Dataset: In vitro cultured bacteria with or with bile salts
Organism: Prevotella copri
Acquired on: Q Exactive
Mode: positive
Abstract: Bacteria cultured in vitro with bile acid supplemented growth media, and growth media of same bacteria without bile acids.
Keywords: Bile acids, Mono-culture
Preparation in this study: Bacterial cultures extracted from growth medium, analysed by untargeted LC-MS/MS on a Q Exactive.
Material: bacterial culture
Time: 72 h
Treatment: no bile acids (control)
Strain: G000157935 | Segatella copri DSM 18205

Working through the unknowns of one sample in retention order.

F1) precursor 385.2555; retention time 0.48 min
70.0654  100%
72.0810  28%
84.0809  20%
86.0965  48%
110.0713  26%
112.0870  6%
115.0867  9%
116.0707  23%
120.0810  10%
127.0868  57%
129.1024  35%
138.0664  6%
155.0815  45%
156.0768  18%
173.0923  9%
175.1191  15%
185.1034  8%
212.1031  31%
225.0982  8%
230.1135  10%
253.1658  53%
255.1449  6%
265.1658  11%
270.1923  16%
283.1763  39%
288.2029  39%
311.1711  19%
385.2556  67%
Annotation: Ion formula probably C17H33N6O4+. Estimated probability 0.83.
Peaks: 70.0654 C4H8N+; 72.0810 C4H10N+; 84.0809 C5H10N+; 86.0965 C5H12N+; 110.0713 C5H8N3+; 112.0870 C5H10N3+; 115.0867 C5H11N2O+; 116.0707 C5H10NO2+; 120.0810 C8H10N+; 127.0868 C6H11N2O+; 129.1024 C6H13N2O+; 138.0664 C6H8N3O+; 155.0815 C7H11N2O2+; 156.0768 C6H10N3O2+; 173.0923 C7H13N2O3+; 175.1191 C6H15N4O2+; 185.1034 C7H13N4O2+; 212.1031 C9H14N3O3+; 225.0982 C9H13N4O3+; 230.1135 C9H16N3O4+; 253.1658 C12H21N4O2+; 255.1449 C11H19N4O3+; 265.1658 C13H21N4O2+; 270.1923 C12H24N5O2+; 283.1763 C13H23N4O3+; 288.2029 C12H26N5O3+ loss of C5H7NO; 311.1711 C14H23N4O4+ loss of C3H10N2; 385.2556 precursor
Candidates for C17H32N6O4 [M+H]+, with the chance of each: Leu-Arg-Pro, CC(C)CC(N)C(=O)NC(CCCNC(=N)N)C(=O)N1CCCC1C(=O)O, p=0.07; leucylprolylarginine, CC(C)CC(N)C(=O)N1CCCC1C(=O)NC(CCCN=C(N)N)C(=O)O, p=0.07; Pro-Leu-Arg, CC(C)CC(NC(=O)C1CCCN1)C(=O)NC(CCCN=C(N)N)C(=O)O, p=0.05; Pro-Arg-Ile, CCC(C)C(NC(=O)C(CCCN=C(N)N)NC(=O)C1CCCN1)C(=O)O, p=0.04; Arg-Ile-Pro, CCC(C)C(NC(=O)C(N)CCCN=C(N)N)C(=O)N1CCCC1C(=O)O, p=0.04; something else, p=0.73

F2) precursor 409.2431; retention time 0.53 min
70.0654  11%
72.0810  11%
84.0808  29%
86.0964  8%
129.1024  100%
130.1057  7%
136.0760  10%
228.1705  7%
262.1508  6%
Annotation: Tentatively Val-Lys-Tyr, CC(C)C(N)C(=O)NC(CCCCN)C(=O)NC(Cc1ccc(O)cc1)C(=O)O or a related isomer (C20H32N4O5, [M+H]+). Likely class: Polypeptides. Estimated probability 0.52.
Peaks: 70.0654 C4H8N+; 72.0810 C4H10N+; 84.0808 C5H10N+; 86.0964 C5H12N+; 129.1024 C6H13N2O+; 136.0760 C8H10NO+; 228.1705 C11H22N3O2+
Candidates for C20H32N4O5 [M+H]+, with the chance of each: Val-Lys-Tyr, CC(C)C(N)C(=O)NC(CCCCN)C(=O)NC(Cc1ccc(O)cc1)C(=O)O, p=0.36; Val-Tyr-Lys, CC(C)C(N)C(=O)NC(Cc1ccc(O)cc1)C(=O)NC(CCCCN)C(=O)O, p=0.04; something else, p=0.60

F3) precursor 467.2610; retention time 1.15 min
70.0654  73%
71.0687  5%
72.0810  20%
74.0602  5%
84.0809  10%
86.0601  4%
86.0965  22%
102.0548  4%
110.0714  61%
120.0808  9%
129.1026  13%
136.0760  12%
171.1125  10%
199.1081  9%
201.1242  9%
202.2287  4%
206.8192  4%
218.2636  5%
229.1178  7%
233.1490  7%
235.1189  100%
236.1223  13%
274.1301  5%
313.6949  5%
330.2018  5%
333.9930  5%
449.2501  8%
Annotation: Likely formula C21H34N6O6 ([M+H]+, ion C21H35N6O6+). Likely class: Polypeptides. Estimated probability 0.72.
Peaks: 70.0654 C4H8N+; 72.0810 C4H10N+; 74.0602 C3H8NO+; 84.0809 C5H10N+; 86.0601 C4H8NO+; 86.0965 C5H12N+; 102.0548 C4H8NO2+; 110.0714 C5H8N3+; 120.0808 C8H10N+; 129.1026 C6H13N2O+; 136.0760 C8H10NO+; 171.1125 C8H15N2O2+; 199.1081 C9H15N2O3+; 201.1242 C9H17N2O3+; 202.2287 C11H28N3+; 229.1178 C10H17N2O4+; 233.1490 C10H21N2O4+; 235.1189 C11H15N4O2+; 274.1301 C13H16N5O2+; 330.2018 C15H28N3O5+; 449.2501 C21H33N6O5+ loss of H2O

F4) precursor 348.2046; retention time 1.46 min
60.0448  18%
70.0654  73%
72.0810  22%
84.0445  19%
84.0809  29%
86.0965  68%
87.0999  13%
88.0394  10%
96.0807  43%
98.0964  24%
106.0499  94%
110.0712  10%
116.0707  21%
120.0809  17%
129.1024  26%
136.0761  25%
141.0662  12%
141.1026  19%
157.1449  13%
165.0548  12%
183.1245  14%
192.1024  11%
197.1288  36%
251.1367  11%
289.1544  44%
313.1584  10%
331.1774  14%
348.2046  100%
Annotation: Precursor loses NH3 to 331.1774. By mass alone: 157.1449 C7H17N4+, 141.1026 C7H13N2O+, 141.0662 C6H9N2O2+, 136.0761 C8H10NO+, 129.1024 C6H13N2O+, 120.0809 C8H10N+, 116.0707 C5H10NO2+, 110.0712 C5H8N3+, 106.0499 C3H8NO3+, 98.0964 C6H12N+, 96.0807 C6H10N+, 88.0394 C3H6NO2+, 86.0965 C5H12N+, 84.0809 C5H10N+, 84.0445 C4H6NO+, 72.0810 C4H10N+, 70.0654 C4H8N+, 60.0448 C2H6NO+. Formula candidates: C16H31ClN3O3+, score 0.14. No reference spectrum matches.

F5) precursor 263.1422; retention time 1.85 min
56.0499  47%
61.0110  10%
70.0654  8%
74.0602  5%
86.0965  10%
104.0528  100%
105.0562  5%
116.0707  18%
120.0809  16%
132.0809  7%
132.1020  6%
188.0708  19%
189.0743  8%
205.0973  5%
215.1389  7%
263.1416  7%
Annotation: Likely formula C11H22N2O3S ([M+H]+, ion C11H23N2O3S+). Likely class: Carboxylic acids and derivatives. Estimated probability 0.95.
Peaks: 56.0499 C3H6N+; 61.0110 C2H5S+; 70.0654 C4H8N+; 74.0602 C3H8NO+; 86.0965 C5H12N+; 104.0528 C4H10NS+; 116.0707 C5H10NO2+; 120.0809 C8H10N+; 132.0809 C9H10N+; 132.1020 C6H14NO2+; 215.1389 C10H19N2O3+ loss of CH4S; 263.1416 precursor
Candidates for C11H22N2O3S [M+H]+, with the chance of each: methionylisoleucine, CCC(C)C(NC(=O)C(N)CCSC)C(=O)O, p=0.30; Met-Leu, CSCCC(N)C(=O)NC(CC(C)C)C(=O)O, p=0.17; something else, p=0.53

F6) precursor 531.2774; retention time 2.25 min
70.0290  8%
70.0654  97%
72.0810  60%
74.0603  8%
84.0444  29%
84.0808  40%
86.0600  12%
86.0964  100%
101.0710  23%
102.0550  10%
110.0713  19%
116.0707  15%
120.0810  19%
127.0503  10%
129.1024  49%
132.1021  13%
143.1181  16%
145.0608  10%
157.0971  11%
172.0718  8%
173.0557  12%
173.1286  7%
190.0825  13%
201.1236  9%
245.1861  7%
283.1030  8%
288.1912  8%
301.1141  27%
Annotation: By mass alone: 173.1286 C8H17N2O2+, 173.0557 C6H9N2O4+, 172.0718 C6H10N3O3+, 157.0971 C7H13N2O2+, 145.0608 C5H9N2O3+, 143.1181 C7H15N2O+, 132.1021 C6H14NO2+, 129.1024 C6H13N2O+, 127.0503 C5H7N2O2+, 120.0810 C8H10N+, 116.0707 C5H10NO2+, 110.0713 C5H8N3+, 102.0550 C4H8NO2+, 101.0710 C4H9N2O+, 86.0964 C5H12N+, 86.0600 C4H8NO+, 84.0808 C5H10N+, 84.0444 C4H6NO+, 74.0603 C3H8NO+, 72.0810 C4H10N+, 70.0654 C4H8N+, 70.0290 C3H4NO+. Formula candidates: C22H39N6O9+, score 0.20. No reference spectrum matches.

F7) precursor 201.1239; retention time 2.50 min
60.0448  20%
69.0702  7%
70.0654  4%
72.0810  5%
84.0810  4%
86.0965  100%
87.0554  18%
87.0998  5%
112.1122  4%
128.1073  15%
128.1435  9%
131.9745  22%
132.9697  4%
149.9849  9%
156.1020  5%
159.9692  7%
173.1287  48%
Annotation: Likely formula C9H16N2O3 ([M+H]+, ion C9H17N2O3+). Likely class: Carboxylic acids and derivatives. Estimated probability 0.84.
Peaks: 60.0448 C2H6NO+; 69.0702 C5H9+; 70.0654 C4H8N+; 72.0810 C4H10N+; 84.0810 C5H10N+; 86.0965 C5H12N+; 87.0554 C3H7N2O+; 112.1122 C7H14N+ loss of C2H3NO3; 128.1073 C7H14NO+ loss of C2H3NO2; 156.1020 C8H14NO2+ loss of CH3NO; 173.1287 C8H17N2O2+ loss of CO
Candidates for C9H16N2O3 [M+H]+, with the chance of each: Cyclo-(Ile-Ser), CCC(C)C1NC(=O)C(CO)NC1=O, p=0.29; CC(C)CC1N=C(O)C(CO)N=C1O, p=0.19; something else, p=0.52

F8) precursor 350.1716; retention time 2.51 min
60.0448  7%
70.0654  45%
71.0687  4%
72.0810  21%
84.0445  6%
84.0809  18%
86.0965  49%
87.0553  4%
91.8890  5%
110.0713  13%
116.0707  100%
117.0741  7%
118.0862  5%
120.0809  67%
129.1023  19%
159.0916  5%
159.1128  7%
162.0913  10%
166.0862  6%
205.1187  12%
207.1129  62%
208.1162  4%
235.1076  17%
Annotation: Tentatively Ser-Phe-Pro, NC(CO)C(=O)NC(Cc1ccccc1)C(=O)N1CCCC1C(=O)O or a related isomer (C17H23N3O5, [M+H]+). Likely class: Carboxylic acids and derivatives. Estimated probability 0.53.
Peaks: 60.0448 C2H6NO+; 70.0654 C4H8N+; 72.0810 C4H10N+; 84.0445 C4H6NO+; 84.0809 C5H10N+; 86.0965 C5H12N+; 87.0553 C3H7N2O+; 110.0713 C5H8N3+; 116.0707 C5H10NO2+; 118.0862 C5H12NO2+; 120.0809 C8H10N+; 129.1023 C6H13N2O+; 159.0916 C10H11N2+; 159.1128 C7H15N2O2+; 162.0913 C10H12NO+; 166.0862 C9H12NO2+; 205.1187 C8H17N2O4+; 207.1129 C11H15N2O2+; 235.1076 C12H15N2O3+
Candidates for C17H23N3O5 [M+H]+, with the chance of each: Ser-Phe-Pro, NC(CO)C(=O)NC(Cc1ccccc1)C(=O)N1CCCC1C(=O)O, p=0.48; something else, p=0.52

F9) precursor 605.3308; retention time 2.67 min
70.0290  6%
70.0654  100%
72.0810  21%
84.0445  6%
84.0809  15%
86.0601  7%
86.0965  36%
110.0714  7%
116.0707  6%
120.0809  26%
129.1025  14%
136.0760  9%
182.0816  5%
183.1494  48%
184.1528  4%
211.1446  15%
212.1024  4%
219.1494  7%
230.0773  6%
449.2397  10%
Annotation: Ion formula probably C29H45N6O8+. This ion alone may not settle the call. Estimated probability 0.69.
Peaks: 70.0290 C3H4NO+; 70.0654 C4H8N+; 72.0810 C4H10N+; 84.0445 C4H6NO+; 84.0809 C5H10N+; 86.0601 C4H8NO+; 86.0965 C5H12N+; 110.0714 C5H8N3+; 116.0707 C5H10NO2+; 120.0809 C8H10N+; 129.1025 C6H13N2O+; 136.0760 C8H10NO+; 182.0816 C9H12NO3+; 183.1494 C10H19N2O+; 211.1446 C11H19N2O2+; 212.1024 C9H14N3O3+; 219.1494 C13H19N2O+; 230.0773 C8H12N3O5+; 449.2397 C22H33N4O6+

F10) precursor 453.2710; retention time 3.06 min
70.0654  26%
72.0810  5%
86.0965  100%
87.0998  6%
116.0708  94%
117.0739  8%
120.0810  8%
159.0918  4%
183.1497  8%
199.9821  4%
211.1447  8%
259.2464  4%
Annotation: Likely formula C22H36N4O6 ([M+H]+, ion C22H37N4O6+). Estimated probability 0.77.
Peaks: 70.0654 C4H8N+; 72.0810 C4H10N+; 86.0965 C5H12N+; 116.0708 C5H10NO2+; 120.0810 C8H10N+; 159.0918 C10H11N2+; 183.1497 C10H19N2O+; 211.1447 C11H19N2O2+

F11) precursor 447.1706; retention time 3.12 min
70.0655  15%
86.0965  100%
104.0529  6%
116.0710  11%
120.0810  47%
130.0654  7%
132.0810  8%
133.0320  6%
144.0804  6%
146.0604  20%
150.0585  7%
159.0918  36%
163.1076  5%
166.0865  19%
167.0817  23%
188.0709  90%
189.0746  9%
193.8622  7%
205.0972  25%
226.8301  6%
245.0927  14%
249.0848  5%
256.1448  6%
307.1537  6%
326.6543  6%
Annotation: Likely formula C21H26N4O5S ([M+H]+, ion C21H27N4O5S+). Likely class: Carboxylic acids and derivatives. Estimated probability 0.90.
Peaks: 70.0655 C4H8N+; 86.0965 C5H12N+; 104.0529 C4H10NS+; 116.0710 C5H10NO2+; 120.0810 C8H10N+; 130.0654 C9H8N+; 132.0810 C9H10N+; 133.0320 C5H9O2S+; 144.0804 C10H10N+; 146.0604 C9H8NO+; 150.0585 C5H12NO2S+; 159.0918 C10H11N2+; 163.1076 C6H15N2O3+; 166.0865 C9H12NO2+; 167.0817 C8H11N2O2+; 188.0709 C11H10NO2+; 205.0972 C11H13N2O2+; 245.0927 C13H13N2O3+; 256.1448 C15H18N3O+; 307.1537 C17H23O5+
Candidates for C21H26N4O5S [M+H]+, with the chance of each: CSCCC(NC(=O)C1CCC(=O)N1)C(=O)NC(Cc1c[nH]c2ccccc12)C(=O)O (in silico), p=0.22; something else, p=0.78

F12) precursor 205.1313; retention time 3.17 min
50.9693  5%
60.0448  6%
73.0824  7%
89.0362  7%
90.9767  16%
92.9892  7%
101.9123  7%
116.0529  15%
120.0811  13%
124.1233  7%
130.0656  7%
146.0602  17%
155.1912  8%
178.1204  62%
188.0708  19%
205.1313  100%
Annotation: The ion is C10H18N2NaO+. A better scan would help confirm this.

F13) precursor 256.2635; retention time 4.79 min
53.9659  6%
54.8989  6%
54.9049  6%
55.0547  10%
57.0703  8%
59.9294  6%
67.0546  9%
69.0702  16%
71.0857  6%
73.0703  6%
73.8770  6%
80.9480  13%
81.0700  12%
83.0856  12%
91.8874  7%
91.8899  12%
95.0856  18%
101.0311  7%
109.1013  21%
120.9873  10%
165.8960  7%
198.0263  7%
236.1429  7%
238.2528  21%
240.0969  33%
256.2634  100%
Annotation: Likely formula C16H33NO ([M+H]+, ion C16H34NO+).

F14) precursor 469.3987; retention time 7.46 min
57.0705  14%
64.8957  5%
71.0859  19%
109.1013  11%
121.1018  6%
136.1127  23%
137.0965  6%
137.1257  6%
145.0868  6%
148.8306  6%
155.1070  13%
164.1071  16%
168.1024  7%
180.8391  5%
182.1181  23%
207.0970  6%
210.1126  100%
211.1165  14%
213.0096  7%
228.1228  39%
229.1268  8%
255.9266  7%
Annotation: By mass alone: 168.1024 C9H14NO2+, 164.1071 C10H14NO+, 155.1070 C9H15O2+, 137.0965 C9H13O+, 121.1018 C9H13+, 109.1013 C8H13+, 71.0859 C5H11+. Formula candidates: C27H53N2O4+, score 0.26. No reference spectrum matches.

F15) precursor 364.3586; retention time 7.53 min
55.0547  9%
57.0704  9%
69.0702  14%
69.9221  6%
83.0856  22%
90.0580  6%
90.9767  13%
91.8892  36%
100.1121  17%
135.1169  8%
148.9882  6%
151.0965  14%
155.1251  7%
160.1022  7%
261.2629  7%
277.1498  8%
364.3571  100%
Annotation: Ion formula probably C24H46NO+. A better scan would help confirm this.

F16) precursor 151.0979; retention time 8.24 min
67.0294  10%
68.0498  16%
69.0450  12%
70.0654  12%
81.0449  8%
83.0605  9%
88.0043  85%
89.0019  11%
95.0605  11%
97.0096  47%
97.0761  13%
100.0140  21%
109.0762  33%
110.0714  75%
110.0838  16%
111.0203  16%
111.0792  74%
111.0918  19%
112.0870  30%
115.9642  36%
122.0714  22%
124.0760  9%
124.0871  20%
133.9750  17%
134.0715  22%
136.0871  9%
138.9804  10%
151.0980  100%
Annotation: The ion is C7H11N4+. This ion alone may not settle the call. Estimated probability 0.98.
Peaks: 67.0294 C3H3N2+ loss of C4H8N2; 68.0498 C4H6N+ loss of C3H5N3; 69.0450 C3H5N2+ loss of C4H6N2; 70.0654 C4H8N+ loss of C3H3N3; 81.0449 C4H5N2+ loss of C3H6N2; 83.0605 C4H7N2+ loss of C3H4N2; 95.0605 C5H7N2+ loss of C2H4N2; 97.0761 C5H9N2+ loss of C2H2N2; 109.0762 C6H9N2+ loss of CH2N2; 110.0714 C5H8N3+ loss of C2H3N; 111.0918 C6H11N2+ loss of CN2; 112.0870 C5H10N3+ loss of C2HN; 122.0714 C6H8N3+ loss of CH3N; 124.0871 C6H10N3+ loss of HCN; 134.0715 C7H8N3+ loss of NH3; 151.0980 precursor
